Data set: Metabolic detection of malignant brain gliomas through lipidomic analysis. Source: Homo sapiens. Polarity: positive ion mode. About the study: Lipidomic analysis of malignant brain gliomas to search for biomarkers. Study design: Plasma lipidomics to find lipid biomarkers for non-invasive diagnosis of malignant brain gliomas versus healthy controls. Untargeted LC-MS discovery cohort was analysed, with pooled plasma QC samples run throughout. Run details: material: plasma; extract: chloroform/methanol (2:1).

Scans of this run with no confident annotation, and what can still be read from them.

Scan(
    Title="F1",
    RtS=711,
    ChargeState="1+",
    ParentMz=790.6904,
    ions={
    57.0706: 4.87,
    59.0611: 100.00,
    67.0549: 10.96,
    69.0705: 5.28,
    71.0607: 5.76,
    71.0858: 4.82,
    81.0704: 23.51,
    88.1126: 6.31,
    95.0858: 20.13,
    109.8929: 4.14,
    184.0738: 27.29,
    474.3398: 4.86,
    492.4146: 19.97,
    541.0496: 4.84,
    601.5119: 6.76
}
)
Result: Tentative composition C49H92NO6+. The call may need more than this one scan.

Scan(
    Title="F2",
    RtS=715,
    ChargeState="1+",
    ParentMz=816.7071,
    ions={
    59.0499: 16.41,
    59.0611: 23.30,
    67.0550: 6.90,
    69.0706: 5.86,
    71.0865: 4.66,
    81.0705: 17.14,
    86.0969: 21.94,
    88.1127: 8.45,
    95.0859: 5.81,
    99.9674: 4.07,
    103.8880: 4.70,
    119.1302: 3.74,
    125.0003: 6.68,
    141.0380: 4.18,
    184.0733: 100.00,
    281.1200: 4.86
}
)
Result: By mass alone: 95.0859 C7H11+, 88.1127 C5H14N+, 86.0969 C5H12N+, 81.0705 C6H9+, 69.0706 C5H9+, 67.0550 C5H7+, 59.0611 C2H7N2+, 59.0499 C3H7O+. No confident formula. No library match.

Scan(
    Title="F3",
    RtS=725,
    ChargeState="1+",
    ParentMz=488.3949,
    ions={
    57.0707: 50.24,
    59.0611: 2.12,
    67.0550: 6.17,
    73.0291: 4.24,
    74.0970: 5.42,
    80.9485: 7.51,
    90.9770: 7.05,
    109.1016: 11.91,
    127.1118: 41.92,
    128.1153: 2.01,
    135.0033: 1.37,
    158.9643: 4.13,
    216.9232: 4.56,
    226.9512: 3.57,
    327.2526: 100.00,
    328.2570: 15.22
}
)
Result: Tentative composition C27H54NO6+.
Peak formulas, by exact mass: 327.2526: C19H35O4+ | 127.1118: C8H15O+ | 109.1016: C8H13+ | 73.0291: C3H5O2+ | 67.0550: C5H7+ | 57.0707: C4H9+

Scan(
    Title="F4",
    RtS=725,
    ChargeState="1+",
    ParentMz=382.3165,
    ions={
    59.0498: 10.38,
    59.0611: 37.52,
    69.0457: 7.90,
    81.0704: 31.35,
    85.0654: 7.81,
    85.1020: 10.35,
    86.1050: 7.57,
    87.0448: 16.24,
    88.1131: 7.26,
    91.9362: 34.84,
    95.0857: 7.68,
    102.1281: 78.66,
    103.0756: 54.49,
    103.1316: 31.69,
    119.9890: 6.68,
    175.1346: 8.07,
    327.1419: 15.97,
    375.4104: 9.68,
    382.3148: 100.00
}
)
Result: By mass alone: 102.1281 C6H16N+, 95.0857 C7H11+, 88.1131 C5H14N+, 87.0448 C4H7O2+, 85.1020 C6H13+, 85.0654 C5H9O+, 81.0704 C6H9+, 69.0457 C3H5N2+, 59.0611 C2H7N2+, 59.0498 C3H7O+. Formula candidates: C20H40N5O2+ (65% of fragment height). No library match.

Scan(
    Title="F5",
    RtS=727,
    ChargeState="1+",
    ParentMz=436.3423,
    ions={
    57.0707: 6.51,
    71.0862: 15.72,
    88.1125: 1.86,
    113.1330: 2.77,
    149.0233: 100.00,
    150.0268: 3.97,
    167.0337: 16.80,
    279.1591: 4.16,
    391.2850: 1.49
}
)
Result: C26H46NO4+; most likely C26H42O4 as [M+NH4]+. No structure assigned. Class: Benzene and substituted derivatives.
Candidates for C26H42O4 [M+NH4]+, with the chance of each: Dinonyl phthalate, CCCCCCCCCOC(=O)c1ccccc1C(=O)OCCCCCCCCC, p=0.11 | Octyl decyl phthalate, CCCCCCCCCCOC(=O)c1ccccc1C(=O)OCCCCCCCC, p=0.05 | 1-O-heptyl 2-O-undecyl benzene-1,2-dicarboxylate, CCCCCCCCCCCOC(=O)c1ccccc1C(=O)OCCCCCCC, p=0.04 | bis(2-ethylheptyl) benzene-1,2-dicarboxylate, CCCCCC(CC)COC(=O)c1ccccc1C(=O)OCC(CC)CCCCC, p=0.03 | not listed, p=0.77
Peak formulas, by exact mass: 279.1591: C16H23O4+ | 167.0337: C8H7O4+ | 149.0233: C8H5O3+ | 71.0862: C5H11+ | 57.0707: C4H9+

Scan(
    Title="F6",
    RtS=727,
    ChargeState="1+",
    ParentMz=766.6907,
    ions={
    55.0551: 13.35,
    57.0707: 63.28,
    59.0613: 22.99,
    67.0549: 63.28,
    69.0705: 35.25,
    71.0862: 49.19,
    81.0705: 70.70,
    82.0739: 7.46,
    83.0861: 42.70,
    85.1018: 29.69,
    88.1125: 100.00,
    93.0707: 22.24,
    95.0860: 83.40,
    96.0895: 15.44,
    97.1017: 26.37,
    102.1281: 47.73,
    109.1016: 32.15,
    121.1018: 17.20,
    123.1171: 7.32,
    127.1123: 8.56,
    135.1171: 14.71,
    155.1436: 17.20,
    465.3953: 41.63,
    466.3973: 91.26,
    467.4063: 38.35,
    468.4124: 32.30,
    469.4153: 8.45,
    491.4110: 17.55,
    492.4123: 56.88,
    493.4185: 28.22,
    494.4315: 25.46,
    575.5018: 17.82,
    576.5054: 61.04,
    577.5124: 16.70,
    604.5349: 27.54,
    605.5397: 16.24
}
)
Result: Tentative composition C47H92NO6+. Class: Glycerolipids.
Peak formulas, by exact mass: 605.5397: C38H71NO4+• | 465.3953: C29H53O4+ | 155.1436: C10H19O+ | 135.1171: C10H15+ | 127.1123: C8H15O+ | 123.1171: C9H15+ | 121.1018: C9H13+ | 109.1016: C8H13+ | 97.1017: C7H13+ | 95.0860: C7H11+ | 93.0707: C7H9+ | 85.1018: C6H13+ | 83.0861: C6H11+ | 81.0705: C6H9+ | 71.0862: C5H11+ | 69.0705: C5H9+ | 67.0549: C5H7+ | 57.0707: C4H9+ | 55.0551: C4H7+

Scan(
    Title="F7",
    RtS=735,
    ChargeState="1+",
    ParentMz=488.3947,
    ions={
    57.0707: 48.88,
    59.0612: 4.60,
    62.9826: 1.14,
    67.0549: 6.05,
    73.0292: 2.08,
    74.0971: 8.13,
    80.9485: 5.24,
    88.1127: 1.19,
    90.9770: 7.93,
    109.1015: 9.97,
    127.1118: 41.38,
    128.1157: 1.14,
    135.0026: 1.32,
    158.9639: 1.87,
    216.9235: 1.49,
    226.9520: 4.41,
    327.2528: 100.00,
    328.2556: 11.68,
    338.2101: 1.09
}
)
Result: Tentative composition C27H54NO6+.
Peak formulas, by exact mass: 327.2528: C19H35O4+ | 127.1118: C8H15O+ | 109.1015: C8H13+ | 67.0549: C5H7+ | 57.0707: C4H9+

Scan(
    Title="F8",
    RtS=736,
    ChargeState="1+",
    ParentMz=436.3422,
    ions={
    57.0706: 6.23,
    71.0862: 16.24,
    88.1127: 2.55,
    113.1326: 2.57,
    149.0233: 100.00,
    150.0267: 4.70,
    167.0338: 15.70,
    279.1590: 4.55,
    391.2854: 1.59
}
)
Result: C26H46NO4+; most likely C26H42O4 as [M+NH4]+. No structure assigned. Class: Benzene and substituted derivatives.
Candidates for C26H42O4 [M+NH4]+, with the chance of each: Dinonyl phthalate, CCCCCCCCCOC(=O)c1ccccc1C(=O)OCCCCCCCCC, p=0.11 | Octyl decyl phthalate, CCCCCCCCCCOC(=O)c1ccccc1C(=O)OCCCCCCCC, p=0.05 | 1-O-heptyl 2-O-undecyl benzene-1,2-dicarboxylate, CCCCCCCCCCCOC(=O)c1ccccc1C(=O)OCCCCCCC, p=0.04 | bis(2-ethylheptyl) benzene-1,2-dicarboxylate, CCCCCC(CC)COC(=O)c1ccccc1C(=O)OCC(CC)CCCCC, p=0.03 | not listed, p=0.77
Peak formulas, by exact mass: 279.1590: C16H23O4+ | 167.0338: C8H7O4+ | 149.0233: C8H5O3+ | 71.0862: C5H11+ | 57.0706: C4H9+

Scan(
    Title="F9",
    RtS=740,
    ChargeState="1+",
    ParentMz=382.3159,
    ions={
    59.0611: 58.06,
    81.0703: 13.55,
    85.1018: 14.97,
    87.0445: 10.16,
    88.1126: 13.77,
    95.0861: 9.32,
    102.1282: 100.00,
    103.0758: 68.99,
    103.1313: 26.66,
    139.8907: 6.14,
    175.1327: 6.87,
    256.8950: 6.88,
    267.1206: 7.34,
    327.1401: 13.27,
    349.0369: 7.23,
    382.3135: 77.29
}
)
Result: By mass alone: 102.1282 C6H16N+, 95.0861 C7H11+, 88.1126 C5H14N+, 87.0445 C4H7O2+, 85.1018 C6H13+, 81.0703 C6H9+, 59.0611 C2H7N2+. Formula candidates: C20H40N5O2+ (70% of fragment height). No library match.

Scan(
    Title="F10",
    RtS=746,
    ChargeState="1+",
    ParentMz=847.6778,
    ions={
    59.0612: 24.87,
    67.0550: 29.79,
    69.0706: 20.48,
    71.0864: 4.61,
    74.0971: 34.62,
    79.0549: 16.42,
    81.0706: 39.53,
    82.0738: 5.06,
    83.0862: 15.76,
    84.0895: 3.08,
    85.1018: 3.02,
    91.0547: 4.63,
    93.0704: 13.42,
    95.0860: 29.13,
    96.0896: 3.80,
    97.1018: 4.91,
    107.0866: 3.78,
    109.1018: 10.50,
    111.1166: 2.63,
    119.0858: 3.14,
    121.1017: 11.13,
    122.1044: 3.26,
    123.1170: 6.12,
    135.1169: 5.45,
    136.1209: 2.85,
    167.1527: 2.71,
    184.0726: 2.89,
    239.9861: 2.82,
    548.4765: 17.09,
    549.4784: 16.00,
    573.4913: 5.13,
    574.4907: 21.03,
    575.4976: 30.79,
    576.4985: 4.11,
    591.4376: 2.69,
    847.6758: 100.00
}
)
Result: Tentative composition C53H92NaO6+.
Peak formulas, by exact mass: 847.6758: precursor | 591.4376: C37H60NaO4+ | 573.4913: C37H65O4+ | 135.1169: C10H15+ | 123.1170: C9H15+ | 121.1017: C9H13+ | 119.0858: C9H11+ | 111.1166: C8H15+ | 109.1018: C8H13+ | 107.0866: C8H11+ | 97.1018: C7H13+ | 95.0860: C7H11+ | 93.0704: C7H9+ | 91.0547: C7H7+ | 85.1018: C6H13+ | 83.0862: C6H11+ | 81.0706: C6H9+ | 79.0549: C6H7+ | 71.0864: C5H11+ | 69.0706: C5H9+ | 67.0550: C5H7+

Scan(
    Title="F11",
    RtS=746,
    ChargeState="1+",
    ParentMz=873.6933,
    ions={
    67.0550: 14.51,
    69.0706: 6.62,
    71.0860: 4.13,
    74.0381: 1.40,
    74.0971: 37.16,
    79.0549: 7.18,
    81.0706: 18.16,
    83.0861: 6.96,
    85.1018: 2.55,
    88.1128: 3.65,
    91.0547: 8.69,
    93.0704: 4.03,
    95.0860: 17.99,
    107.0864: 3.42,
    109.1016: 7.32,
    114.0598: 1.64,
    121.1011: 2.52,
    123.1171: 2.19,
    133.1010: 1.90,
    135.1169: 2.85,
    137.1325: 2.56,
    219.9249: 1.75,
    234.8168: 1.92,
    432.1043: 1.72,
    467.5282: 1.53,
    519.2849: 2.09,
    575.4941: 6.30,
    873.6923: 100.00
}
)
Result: Tentative composition C55H94NaO6+. Class: Glycerolipids. A better scan would help confirm this.
Peak formulas, by exact mass: 873.6923: precursor | 137.1325: C10H17+ | 135.1169: C10H15+ | 133.1010: C10H13+ | 123.1171: C9H15+ | 121.1011: C9H13+ | 109.1016: C8H13+ | 107.0864: C8H11+ | 95.0860: C7H11+ | 93.0704: C7H9+ | 91.0547: C7H7+ | 85.1018: C6H13+ | 83.0861: C6H11+ | 81.0706: C6H9+ | 79.0549: C6H7+ | 71.0860: C5H11+ | 69.0706: C5H9+ | 67.0550: C5H7+

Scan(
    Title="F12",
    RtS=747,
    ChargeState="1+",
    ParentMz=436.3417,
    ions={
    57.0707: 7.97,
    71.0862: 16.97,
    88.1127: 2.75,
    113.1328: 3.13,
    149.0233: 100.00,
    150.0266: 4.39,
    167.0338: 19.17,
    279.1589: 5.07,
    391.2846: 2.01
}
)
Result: C26H46NO4+; most likely C26H42O4 as [M+NH4]+. No structure assigned. Class: Benzene and substituted derivatives.
Candidates for C26H42O4 [M+NH4]+, with the chance of each: Dinonyl phthalate, CCCCCCCCCOC(=O)c1ccccc1C(=O)OCCCCCCCCC, p=0.11 | Octyl decyl phthalate, CCCCCCCCCCOC(=O)c1ccccc1C(=O)OCCCCCCCC, p=0.05 | 1-O-heptyl 2-O-undecyl benzene-1,2-dicarboxylate, CCCCCCCCCCCOC(=O)c1ccccc1C(=O)OCCCCCCC, p=0.04 | bis(2-ethylheptyl) benzene-1,2-dicarboxylate, CCCCCC(CC)COC(=O)c1ccccc1C(=O)OCC(CC)CCCCC, p=0.03 | not listed, p=0.77
Peak formulas, by exact mass: 279.1589: C16H23O4+ | 167.0338: C8H7O4+ | 149.0233: C8H5O3+ | 71.0862: C5H11+ | 57.0707: C4H9+

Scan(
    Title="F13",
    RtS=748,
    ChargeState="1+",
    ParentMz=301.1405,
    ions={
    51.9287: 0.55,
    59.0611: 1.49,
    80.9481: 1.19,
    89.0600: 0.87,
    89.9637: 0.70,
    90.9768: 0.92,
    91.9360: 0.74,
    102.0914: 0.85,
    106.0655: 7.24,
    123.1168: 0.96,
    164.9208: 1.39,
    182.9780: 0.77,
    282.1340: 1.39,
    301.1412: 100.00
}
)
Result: Tentative composition C16H22NaO4+. A better scan would help confirm this.

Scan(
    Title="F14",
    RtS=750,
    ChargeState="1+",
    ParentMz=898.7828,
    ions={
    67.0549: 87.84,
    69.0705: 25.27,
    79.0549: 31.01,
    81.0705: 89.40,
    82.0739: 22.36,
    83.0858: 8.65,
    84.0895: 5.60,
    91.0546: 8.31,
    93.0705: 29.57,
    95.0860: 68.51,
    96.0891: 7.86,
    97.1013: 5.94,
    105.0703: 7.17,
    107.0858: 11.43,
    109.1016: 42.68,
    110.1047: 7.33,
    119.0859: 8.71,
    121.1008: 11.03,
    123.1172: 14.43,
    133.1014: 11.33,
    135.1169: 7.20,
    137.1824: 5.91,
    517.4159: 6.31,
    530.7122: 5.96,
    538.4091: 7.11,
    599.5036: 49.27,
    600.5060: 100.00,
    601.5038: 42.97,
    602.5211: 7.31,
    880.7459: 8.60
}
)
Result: Composition C57H104NO6+; not identified further. Class: Glycerolipids.
Peak formulas, by exact mass: 599.5036: C39H67O4+ | 538.4091: C31H56NO6+ | 135.1169: C10H15+ | 133.1014: C10H13+ | 123.1172: C9H15+ | 121.1008: C9H13+ | 119.0859: C9H11+ | 109.1016: C8H13+ | 107.0858: C8H11+ | 105.0703: C8H9+ | 97.1013: C7H13+ | 95.0860: C7H11+ | 93.0705: C7H9+ | 91.0546: C7H7+ | 83.0858: C6H11+ | 81.0705: C6H9+ | 79.0549: C6H7+ | 69.0705: C5H9+ | 67.0549: C5H7+

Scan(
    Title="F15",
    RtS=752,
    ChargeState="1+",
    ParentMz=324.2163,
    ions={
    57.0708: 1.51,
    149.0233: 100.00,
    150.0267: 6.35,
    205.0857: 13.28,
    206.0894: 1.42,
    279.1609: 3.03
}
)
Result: Tentatively 2-O-(3-methylbutyl) 1-O-pentyl benzene-1,2-dicarboxylate, CCCCCOC(=O)c1ccccc1C(=O)OCCC(C)C or a related isomer (C18H26O4, [M+NH4]+). Class: Benzene and substituted derivatives.
Peak formulas, by exact mass: 149.0233: C8H5O3+

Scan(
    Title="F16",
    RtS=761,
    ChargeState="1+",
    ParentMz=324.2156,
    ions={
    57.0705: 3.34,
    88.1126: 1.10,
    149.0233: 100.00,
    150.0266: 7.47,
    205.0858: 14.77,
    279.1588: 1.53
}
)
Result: Tentatively 2-O-(3-methylbutyl) 1-O-pentyl benzene-1,2-dicarboxylate, CCCCCOC(=O)c1ccccc1C(=O)OCCC(C)C or a related isomer (C18H26O4, [M+NH4]+). Class: Benzene and substituted derivatives.
Peak formulas, by exact mass: 149.0233: C8H5O3+
